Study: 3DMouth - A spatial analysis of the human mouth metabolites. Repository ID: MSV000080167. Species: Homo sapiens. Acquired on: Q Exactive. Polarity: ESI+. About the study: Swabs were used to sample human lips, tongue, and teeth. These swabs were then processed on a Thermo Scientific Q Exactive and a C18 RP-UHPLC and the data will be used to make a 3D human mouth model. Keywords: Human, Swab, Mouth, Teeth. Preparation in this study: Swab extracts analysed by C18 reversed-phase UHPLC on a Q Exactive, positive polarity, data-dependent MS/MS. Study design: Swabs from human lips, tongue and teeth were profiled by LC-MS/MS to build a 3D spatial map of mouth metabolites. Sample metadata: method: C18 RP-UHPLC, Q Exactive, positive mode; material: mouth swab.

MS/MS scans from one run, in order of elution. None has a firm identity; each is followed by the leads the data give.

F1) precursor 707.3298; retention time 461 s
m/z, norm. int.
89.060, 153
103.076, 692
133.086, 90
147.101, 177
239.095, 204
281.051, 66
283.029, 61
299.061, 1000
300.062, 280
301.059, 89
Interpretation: Low-mass fragments fit 103.076 C5H11O2+, 89.060 C4H9O2+. Often a marker: 89.060 (polyethylene glycol unit); isomers are possible. Formula: undetermined. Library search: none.

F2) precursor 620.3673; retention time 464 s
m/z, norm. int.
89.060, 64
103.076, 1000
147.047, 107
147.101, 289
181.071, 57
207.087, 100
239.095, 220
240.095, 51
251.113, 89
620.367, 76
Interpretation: Low-mass fragments fit 103.076 C5H11O2+, 89.060 C4H9O2+. Candidate ion formulas, none certain: C29H55N3O9P+ (88% of fragment height). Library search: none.

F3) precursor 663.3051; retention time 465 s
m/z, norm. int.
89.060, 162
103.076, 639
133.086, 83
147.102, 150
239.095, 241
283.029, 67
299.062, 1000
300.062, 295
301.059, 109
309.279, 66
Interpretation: Low-mass fragments fit 103.076 C5H11O2+, 89.060 C4H9O2+. Often a marker: 89.060 (polyethylene glycol unit); isomers are possible. Formula: undetermined. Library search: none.

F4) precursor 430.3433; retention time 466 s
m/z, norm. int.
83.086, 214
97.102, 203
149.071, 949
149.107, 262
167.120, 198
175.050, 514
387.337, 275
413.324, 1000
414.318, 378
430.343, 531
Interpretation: Likely formula C26H43N3O2 ([M+H]+, ion C26H44N3O2+). Confidence 0.77.
Peaks:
  m/z 430.343 C26H44N3O2+ (precursor)
  m/z 387.337 C25H43N2O+ (HNCO lost)
  m/z 175.050 C9H7N2O2+
  m/z 149.107 C9H13N2+
  m/z 149.071 C8H9N2O+
  m/z 97.102 C7H13+
  m/z 83.086 C6H11+

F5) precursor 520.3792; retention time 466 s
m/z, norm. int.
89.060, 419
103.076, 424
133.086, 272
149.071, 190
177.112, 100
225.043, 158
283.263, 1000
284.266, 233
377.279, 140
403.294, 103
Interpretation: Best ion formula, uncertain: C34H50NO3+. This spectrum alone may not be enough to confirm it. Confidence 0.59.
Candidates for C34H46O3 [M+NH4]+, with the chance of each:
  Cc1cc(O)c(C(C)(C)C)cc1C(c1cc(C(C)(C)C)c(O)cc1C)c1cc(C(C)(C)C)c(O)cc1C (16%)
  Cc1cc(C(C)(C)C)cc(Cc2cc(C(C)(C)C)cc(Cc3cc(C(C)(C)C)cc(C)c3O)c2O)c1O (7%)
  Cc1cc(C(C)(C)C)cc(C(c2cc(C(C)(C)C)cc(C)c2O)c2cc(C(C)(C)C)cc(C)c2O)c1O (3%)
  Cc1cc(C(c2cc(C)cc(C(C)(C)C)c2O)c2cc(C)cc(C(C)(C)C)c2O)c(O)c(C(C)(C)C)c1 (3%)
  not listed (71%)
Peaks:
  m/z 283.263 C18H35O2+
  m/z 225.043 C13H7NO3+•
  m/z 103.076 C5H11O2+

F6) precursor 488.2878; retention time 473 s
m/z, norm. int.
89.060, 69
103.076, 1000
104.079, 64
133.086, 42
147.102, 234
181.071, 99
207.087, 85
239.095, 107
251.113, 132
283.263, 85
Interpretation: Low-mass fragments fit 103.076 C5H11O2+, 89.060 C4H9O2+. Formula: undetermined. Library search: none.

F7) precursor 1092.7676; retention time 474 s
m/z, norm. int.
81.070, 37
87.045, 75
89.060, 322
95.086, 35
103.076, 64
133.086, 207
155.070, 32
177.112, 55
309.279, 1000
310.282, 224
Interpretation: Low-mass fragments fit 103.076 C5H11O2+, 89.060 C4H9O2+, 87.045 C4H7O2+. Often a marker: 89.060 (polyethylene glycol unit); isomers are possible. Formula: undetermined. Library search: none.

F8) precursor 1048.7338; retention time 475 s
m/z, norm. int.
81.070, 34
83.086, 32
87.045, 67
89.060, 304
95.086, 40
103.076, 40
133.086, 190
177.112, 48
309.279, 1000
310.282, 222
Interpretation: Best ion formula, uncertain: C52H106NO19+. Confidence 0.69.
Candidates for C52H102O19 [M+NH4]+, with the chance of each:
  CCCCCCCCC=CCCCCCCCC(=O)OCCOCCOCCOCCOCCOCCOCCOCCOCCOCCOCCOCCOCCOCCOCCOCCOCCO (in silico) (19%)
  not listed (81%)
Peaks:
  m/z 309.279 C20H37O2+
  m/z 177.112 C8H17O4+
  m/z 133.086 C6H13O3+
  m/z 103.076 C5H11O2+
  m/z 89.060 C4H9O2+
  m/z 87.045 C4H7O2+

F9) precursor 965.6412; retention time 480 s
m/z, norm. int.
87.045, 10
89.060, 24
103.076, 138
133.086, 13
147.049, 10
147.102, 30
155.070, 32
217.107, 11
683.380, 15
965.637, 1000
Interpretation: Low-mass fragments fit 103.076 C5H11O2+, 89.060 C4H9O2+. Often a marker: 89.060 (polyethylene glycol unit); isomers are possible. Formula: undetermined. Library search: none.

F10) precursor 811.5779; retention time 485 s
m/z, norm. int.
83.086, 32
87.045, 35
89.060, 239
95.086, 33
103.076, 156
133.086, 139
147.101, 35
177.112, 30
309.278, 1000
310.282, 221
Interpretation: Tentatively CCCCCCCCC=CCCCCCCCC(=O)OCCOCCOCCOCCOCCOCCOCCOCCOCCOCCOCCOCCO or a related isomer (C42H82O14, [M+H]+). Confidence 0.63.
Candidates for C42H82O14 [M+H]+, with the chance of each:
  CCCCCCCCC=CCCCCCCCC(=O)OCCOCCOCCOCCOCCOCCOCCOCCOCCOCCOCCOCCO (63%)
  CCCCCCCCC=CCCCCCCCC(=O)C(O)COCCOCCOCCOCCOCCOCCOCCOCCOCCOCCOCCO (4%)
  not listed (33%)
Peaks:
  m/z 309.278 C20H37O2+
  m/z 133.086 C6H13O3+
  m/z 103.076 C5H11O2+
  m/z 89.060 C4H9O2+

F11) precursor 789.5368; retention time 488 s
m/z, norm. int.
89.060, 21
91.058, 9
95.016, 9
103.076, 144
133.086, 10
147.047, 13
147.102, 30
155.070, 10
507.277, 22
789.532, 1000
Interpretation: Likely formula C40H78O13 ([M+Na]+, ion C40H78NaO13+). Another ion of the same compound would help confirm this. Confidence 0.74.
Peaks:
  m/z 789.532 C40H78NaO13+ (precursor)
  m/z 507.277 C22H44NaO11+
  m/z 147.102 C7H15O3+
  m/z 133.086 C6H13O3+
  m/z 103.076 C5H11O2+
  m/z 89.060 C4H9O2+

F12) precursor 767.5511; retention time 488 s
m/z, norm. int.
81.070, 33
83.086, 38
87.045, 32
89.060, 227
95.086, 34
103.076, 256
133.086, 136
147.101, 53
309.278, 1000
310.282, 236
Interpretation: Best ion formula, uncertain: C40H79O13+. Confidence 0.57.
Candidates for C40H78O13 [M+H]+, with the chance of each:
  CCCCCCCCC=CCCCCCCCC(=O)OCCOCCOCCOCCOCCOCCOCCOCCOCCOCCOCCO (in silico) (14%)
  not listed (86%)
Peaks:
  m/z 309.278 C20H37O2+
  m/z 147.101 C7H15O3+
  m/z 133.086 C6H13O3+
  m/z 103.076 C5H11O2+
  m/z 89.060 C4H9O2+

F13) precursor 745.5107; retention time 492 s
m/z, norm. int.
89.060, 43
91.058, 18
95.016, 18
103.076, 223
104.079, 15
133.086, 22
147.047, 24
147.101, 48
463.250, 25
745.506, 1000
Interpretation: Best ion formula, uncertain: C38H74NaO12+. Another ion of the same compound would help confirm this. Confidence 0.64.
Peaks:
  m/z 745.506 C38H74NaO12+ (precursor)
  m/z 147.101 C7H15O3+
  m/z 133.086 C6H13O3+
  m/z 103.076 C5H11O2+
  m/z 89.060 C4H9O2+

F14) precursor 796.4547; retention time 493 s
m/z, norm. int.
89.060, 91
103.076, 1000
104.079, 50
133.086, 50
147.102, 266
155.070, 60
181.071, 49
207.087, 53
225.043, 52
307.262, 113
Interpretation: Low-mass fragments fit 103.076 C5H11O2+, 89.060 C4H9O2+. Formula: undetermined. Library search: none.

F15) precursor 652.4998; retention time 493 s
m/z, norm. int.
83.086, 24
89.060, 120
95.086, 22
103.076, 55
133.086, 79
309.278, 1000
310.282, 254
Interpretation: Tentatively CCCCCCCCC=CCCCCCCCC(=O)OCCOCCOCCOCCOCCOCCOCCOCCO or a related isomer (C34H66O10, [M+NH4]+). Class: Fatty Acyls. Confidence 0.59.
Candidates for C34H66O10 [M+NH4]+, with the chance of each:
  CCCCCCCCC=CCCCCCCCC(=O)OCCOCCOCCOCCOCCOCCOCCOCCO (59%)
  not listed (41%)
Peaks:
  m/z 309.278 C20H37O2+
  m/z 103.076 C5H11O2+
